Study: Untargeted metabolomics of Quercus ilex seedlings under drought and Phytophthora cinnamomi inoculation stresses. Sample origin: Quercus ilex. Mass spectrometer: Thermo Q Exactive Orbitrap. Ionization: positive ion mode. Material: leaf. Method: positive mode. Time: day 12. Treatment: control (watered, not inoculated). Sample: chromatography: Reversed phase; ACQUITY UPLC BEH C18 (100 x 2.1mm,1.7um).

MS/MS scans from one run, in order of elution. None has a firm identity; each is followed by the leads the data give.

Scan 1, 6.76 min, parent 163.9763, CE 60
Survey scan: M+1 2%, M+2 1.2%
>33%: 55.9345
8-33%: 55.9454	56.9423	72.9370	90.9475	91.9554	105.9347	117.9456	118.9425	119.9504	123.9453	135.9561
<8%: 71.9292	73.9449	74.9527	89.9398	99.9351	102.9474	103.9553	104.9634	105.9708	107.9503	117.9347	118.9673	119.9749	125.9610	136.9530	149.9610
Reads as inorganic or metal-containing ion.

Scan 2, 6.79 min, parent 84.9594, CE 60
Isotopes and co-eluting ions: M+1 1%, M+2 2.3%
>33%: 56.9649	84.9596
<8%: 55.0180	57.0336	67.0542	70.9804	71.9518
Reads as inorganic or metal-containing ion.

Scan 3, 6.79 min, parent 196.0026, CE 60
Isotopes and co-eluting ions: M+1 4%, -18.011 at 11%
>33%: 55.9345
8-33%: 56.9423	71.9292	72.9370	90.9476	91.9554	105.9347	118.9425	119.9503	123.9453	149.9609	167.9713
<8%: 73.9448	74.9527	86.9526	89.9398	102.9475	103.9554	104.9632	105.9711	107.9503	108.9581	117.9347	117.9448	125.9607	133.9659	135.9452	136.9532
Reads as inorganic or metal-containing ion.

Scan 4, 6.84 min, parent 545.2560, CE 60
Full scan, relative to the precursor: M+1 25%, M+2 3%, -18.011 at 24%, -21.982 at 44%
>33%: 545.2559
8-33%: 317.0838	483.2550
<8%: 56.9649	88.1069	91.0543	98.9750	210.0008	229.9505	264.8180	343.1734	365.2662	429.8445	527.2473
Best ion formula, uncertain: C24H42NaO12+. This scan alone may not settle the call.
Peak formulas, by exact mass: 91.0543: C7H7+; 317.0838: C11H18NaO9+; 343.1734: C15H28NaO7+; 365.2662: C20H38NaO4+; 483.2550: C23H40NaO9+ (loss of CH2O3); 527.2473: C24H40NaO11+ (loss of H2O); 545.2559: C24H42NaO12+ (precursor)

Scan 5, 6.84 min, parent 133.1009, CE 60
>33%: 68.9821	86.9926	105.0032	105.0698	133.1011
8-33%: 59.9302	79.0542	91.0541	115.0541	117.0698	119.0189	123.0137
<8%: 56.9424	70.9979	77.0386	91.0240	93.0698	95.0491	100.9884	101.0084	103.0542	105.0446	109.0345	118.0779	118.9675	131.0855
Ion formula C10H13+; adduct and structure open. This ion alone may not settle the call. Much of the strong signal is not assigned to this ion. The spectrum may be mixed.

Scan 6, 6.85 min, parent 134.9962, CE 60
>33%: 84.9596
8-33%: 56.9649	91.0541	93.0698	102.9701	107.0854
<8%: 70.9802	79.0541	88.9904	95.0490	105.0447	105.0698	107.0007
Reads as calcium adduct ion (CaC2H7O4+). The spectrum may be mixed.

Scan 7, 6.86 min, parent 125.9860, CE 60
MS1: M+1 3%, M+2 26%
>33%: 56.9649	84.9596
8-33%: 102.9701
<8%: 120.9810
Reads as calcium adduct ion (CaC3H4NO2+).

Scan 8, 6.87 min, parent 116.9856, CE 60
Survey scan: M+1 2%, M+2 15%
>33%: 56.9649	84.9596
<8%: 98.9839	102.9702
Reads as inorganic or metal-containing ion.

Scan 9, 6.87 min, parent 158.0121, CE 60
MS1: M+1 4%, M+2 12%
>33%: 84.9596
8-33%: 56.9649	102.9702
Reads as inorganic or metal-containing ion.

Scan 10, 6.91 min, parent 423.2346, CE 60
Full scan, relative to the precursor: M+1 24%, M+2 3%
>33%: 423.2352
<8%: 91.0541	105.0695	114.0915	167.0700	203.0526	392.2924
Best ion formula, uncertain: C21H36NaO7+. This scan alone may not settle the call.
Possible structures for C21H36O7 [M+Na]+ (probability): CC(C)=C1CCC2(C)C(O)CCC(C)(OC3OC(CO)C(O)C(O)C3O)C2C1, p=10%; Atractyloside C, C=C1CC(O)CC2(C)CCC(C(C)(C)OC3OC(CO)C(O)C(O)C3O)CC12, p=3%; C=C1CCC(O)C2(C)CCC(C(C)(C)OC3OC(CO)C(O)C(O)C3O)CC12, p=3%; not listed, p=84%
Peak formulas, by exact mass: 91.0541: C7H7+; 105.0695: C8H9+; 167.0700: C9H11O3+; 203.0526: C6H12NaO6+; 423.2352: C21H36NaO7+ (precursor)

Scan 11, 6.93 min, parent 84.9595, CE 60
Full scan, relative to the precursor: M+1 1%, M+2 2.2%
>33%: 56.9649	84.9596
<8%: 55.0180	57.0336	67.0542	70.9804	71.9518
Reads as inorganic or metal-containing ion.

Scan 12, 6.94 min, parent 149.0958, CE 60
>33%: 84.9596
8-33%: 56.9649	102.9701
Best ion formula, uncertain: C10H13O+. May be an in-source fragment. Much of the strong signal is not assigned to this ion. The spectrum may be mixed.

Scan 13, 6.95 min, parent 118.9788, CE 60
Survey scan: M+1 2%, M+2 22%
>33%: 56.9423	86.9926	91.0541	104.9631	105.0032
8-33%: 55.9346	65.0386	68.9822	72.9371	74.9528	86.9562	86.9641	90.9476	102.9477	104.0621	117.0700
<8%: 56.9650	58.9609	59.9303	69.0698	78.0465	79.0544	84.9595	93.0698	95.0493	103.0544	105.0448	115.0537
Mass differences fit C2H4 to 90.9476, C2H6O to 72.9371.

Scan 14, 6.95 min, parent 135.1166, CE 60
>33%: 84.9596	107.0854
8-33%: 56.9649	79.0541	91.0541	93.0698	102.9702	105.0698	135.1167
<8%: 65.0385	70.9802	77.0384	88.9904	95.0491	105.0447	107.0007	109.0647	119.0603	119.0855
Ion formula C10H15+; adduct and structure open. May be an in-source fragment. Much of the strong signal is not assigned to this ion. The spectrum may be mixed.

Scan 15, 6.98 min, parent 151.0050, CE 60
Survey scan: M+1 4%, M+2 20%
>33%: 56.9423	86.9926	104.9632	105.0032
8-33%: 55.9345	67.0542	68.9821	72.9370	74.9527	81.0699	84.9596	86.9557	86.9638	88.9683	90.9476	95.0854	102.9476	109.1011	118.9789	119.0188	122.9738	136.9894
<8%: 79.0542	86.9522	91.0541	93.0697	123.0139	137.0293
Reads as inorganic or metal-containing ion.
